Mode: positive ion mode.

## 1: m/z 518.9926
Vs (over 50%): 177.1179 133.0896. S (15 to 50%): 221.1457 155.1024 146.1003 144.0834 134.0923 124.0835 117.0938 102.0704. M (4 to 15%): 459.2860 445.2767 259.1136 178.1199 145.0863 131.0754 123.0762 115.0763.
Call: Small ions: 145.0863 C7H13O3+. Observed at 5.4 min.

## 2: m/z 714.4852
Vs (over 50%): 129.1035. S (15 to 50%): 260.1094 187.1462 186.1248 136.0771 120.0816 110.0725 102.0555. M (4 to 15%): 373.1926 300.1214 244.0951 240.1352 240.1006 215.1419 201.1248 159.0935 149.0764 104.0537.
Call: Small ions: 102.0555 C4H8NO2+. Observed at 5.4 min.

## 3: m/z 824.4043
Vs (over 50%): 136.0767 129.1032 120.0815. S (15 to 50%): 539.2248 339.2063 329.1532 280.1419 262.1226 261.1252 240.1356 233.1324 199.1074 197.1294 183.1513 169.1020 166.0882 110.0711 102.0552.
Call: Small ions: 102.0552 C4H8NO2+. Observed at 5.4 min.

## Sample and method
Organism: Homo sapiens
Acquired on: maXis
Preparation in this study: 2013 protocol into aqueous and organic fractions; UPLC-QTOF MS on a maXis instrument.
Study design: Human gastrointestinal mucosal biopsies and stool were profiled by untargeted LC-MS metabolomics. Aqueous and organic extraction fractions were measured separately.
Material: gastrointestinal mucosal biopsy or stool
Method: aqueous extract, maXis
Study: Human dataset
Tags: Human, Gastrointestinal tract
